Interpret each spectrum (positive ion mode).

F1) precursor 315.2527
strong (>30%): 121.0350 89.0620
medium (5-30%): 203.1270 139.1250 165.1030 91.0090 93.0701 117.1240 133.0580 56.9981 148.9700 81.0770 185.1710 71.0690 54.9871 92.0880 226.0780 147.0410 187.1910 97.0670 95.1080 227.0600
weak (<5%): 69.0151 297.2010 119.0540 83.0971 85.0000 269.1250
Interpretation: Best ion formula, uncertain: C18H35O4+. Some main peaks are unassigned, so the spectrum may be mixed. Observed at 917 s.

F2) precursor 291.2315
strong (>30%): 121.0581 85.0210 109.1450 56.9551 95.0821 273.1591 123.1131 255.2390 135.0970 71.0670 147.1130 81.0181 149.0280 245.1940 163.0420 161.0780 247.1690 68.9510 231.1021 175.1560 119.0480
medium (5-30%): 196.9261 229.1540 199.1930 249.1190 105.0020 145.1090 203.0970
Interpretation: Best ion formula, uncertain: C19H31O2+. A better scan would help confirm this. Some main peaks are unassigned, so the spectrum may be mixed. Observed at 917 s.

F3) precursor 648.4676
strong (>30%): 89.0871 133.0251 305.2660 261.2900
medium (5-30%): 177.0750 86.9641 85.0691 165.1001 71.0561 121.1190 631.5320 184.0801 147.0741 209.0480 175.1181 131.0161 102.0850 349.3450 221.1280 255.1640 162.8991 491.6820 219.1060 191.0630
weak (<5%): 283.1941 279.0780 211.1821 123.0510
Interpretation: Composition C34H66NO10+; not identified further. A better scan would help confirm this. Some main peaks are unassigned, so the spectrum may be mixed. Observed at 915 s.

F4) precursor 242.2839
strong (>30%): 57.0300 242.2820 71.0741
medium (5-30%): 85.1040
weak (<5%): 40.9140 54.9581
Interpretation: Best ion formula, uncertain: C16H36N+. Some main peaks are unassigned, so the spectrum may be mixed. Observed at 913 s.

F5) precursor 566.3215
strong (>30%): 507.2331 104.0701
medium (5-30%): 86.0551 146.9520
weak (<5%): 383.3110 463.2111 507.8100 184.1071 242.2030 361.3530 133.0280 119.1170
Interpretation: Best ion formula, uncertain: C28H50NNaO7P+. A better scan would help confirm this. Observed at 919 s.

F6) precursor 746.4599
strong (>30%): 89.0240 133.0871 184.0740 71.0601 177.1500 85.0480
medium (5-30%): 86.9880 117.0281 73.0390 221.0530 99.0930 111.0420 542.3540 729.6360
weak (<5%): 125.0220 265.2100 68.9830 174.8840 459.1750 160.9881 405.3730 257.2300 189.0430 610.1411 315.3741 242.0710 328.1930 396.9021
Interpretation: Unassigned. Observed at 918 s.

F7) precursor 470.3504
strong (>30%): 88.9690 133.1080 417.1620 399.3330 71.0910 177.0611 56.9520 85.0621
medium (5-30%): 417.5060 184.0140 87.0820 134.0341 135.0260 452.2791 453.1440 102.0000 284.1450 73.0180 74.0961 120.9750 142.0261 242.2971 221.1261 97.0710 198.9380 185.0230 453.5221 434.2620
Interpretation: No annotation. Observed at 917 s.

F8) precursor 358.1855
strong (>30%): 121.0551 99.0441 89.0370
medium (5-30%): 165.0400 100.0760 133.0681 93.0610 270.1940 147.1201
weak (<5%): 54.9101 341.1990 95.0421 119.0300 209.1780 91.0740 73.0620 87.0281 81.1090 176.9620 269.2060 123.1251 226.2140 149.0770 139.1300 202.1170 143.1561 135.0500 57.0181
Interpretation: Best ion formula, uncertain: C17H28NO7+. The call may need more than this one scan. Some main peaks are unassigned, so the spectrum may be mixed. Observed at 916 s.

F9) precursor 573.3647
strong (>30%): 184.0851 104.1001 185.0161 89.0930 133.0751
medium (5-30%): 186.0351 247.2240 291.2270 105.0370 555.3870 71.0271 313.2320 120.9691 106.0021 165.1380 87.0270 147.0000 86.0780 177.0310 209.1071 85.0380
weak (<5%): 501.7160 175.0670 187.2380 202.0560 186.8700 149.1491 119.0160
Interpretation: No confident match or formula. Observed at 917 s.

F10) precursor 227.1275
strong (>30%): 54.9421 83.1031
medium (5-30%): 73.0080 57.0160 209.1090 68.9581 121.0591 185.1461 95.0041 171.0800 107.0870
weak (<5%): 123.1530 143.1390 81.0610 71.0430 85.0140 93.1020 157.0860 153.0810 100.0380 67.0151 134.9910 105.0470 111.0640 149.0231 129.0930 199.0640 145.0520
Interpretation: Composition C12H19O4+; not identified further. A better scan would help confirm this. Some main peaks are unassigned, so the spectrum may be mixed. Observed at 917 s.

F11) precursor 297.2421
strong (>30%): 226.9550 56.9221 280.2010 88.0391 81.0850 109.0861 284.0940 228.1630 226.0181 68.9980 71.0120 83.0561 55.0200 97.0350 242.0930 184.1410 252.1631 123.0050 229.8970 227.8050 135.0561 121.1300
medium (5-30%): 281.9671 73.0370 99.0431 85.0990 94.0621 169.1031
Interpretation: No confident match or formula. Observed at 912 s.

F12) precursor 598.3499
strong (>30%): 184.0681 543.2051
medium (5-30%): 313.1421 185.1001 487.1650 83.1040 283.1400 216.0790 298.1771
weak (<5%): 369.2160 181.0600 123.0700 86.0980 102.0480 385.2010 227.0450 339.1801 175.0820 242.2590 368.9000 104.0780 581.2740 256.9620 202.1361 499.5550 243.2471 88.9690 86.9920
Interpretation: Best ion formula, uncertain: C31H53NO8P+. Some main peaks are unassigned, so the spectrum may be mixed. Observed at 914 s.

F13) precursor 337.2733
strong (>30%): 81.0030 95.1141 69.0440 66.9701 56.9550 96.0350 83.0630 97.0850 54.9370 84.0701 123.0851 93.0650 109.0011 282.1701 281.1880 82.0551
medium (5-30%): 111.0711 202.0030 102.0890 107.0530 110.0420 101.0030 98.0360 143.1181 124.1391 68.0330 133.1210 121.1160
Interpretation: Composition C21H37O3+; not identified further. A better scan would help confirm this. Some main peaks are unassigned, so the spectrum may be mixed. Observed at 912 s.

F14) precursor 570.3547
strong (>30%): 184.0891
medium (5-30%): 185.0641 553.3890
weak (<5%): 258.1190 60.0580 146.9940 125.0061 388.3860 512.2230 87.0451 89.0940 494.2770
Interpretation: Likely the lipid LPC 22:5 (C30H52NO7P, [M+H]+). A better scan would help confirm this. Observed at 913 s.

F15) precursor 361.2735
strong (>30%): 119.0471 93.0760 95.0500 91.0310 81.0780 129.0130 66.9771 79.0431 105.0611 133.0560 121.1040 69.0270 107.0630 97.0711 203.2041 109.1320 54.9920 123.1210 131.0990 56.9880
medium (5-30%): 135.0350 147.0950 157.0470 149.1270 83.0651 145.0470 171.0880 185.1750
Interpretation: Best ion formula, uncertain: C23H37O3+. A better scan would help confirm this. Some main peaks are unassigned, so the spectrum may be mixed. Observed at 913 s.

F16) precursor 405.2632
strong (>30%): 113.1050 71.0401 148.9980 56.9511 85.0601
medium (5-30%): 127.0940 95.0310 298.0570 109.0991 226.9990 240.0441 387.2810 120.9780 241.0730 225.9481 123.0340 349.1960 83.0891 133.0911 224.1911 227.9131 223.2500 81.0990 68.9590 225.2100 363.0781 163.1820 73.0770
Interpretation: Best ion formula, uncertain: C24H37O5+. A better scan would help confirm this. Some main peaks are unassigned, so the spectrum may be mixed. Observed at 917 s.

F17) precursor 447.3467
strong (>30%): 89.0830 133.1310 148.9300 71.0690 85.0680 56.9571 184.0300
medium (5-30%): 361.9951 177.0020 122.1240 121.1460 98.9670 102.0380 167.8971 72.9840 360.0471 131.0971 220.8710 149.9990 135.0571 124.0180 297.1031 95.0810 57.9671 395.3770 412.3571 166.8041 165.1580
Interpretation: Best ion formula, uncertain: C28H47O4+. Some main peaks are unassigned, so the spectrum may be mixed. Observed at 918 s.

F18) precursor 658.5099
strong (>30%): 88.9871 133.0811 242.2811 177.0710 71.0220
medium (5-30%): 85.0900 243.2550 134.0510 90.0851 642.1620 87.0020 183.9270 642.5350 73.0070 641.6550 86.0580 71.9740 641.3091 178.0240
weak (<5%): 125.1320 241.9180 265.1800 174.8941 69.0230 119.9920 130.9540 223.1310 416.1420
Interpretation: Best ion formula, uncertain: C33H72NO11+. Some main peaks are unassigned, so the spectrum may be mixed. Observed at 919 s.

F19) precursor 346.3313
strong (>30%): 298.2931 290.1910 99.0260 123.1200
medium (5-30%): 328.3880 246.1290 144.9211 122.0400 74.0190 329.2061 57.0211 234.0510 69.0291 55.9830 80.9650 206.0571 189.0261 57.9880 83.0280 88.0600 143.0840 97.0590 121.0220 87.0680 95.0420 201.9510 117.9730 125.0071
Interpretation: Best ion formula, uncertain: C20H44NO3+. Observed at 914 s.

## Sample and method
Source: Homo sapiens
MS platform: Orbitrap Eclipse
Method: MS/MS in quadrupole linear ion trap
Material: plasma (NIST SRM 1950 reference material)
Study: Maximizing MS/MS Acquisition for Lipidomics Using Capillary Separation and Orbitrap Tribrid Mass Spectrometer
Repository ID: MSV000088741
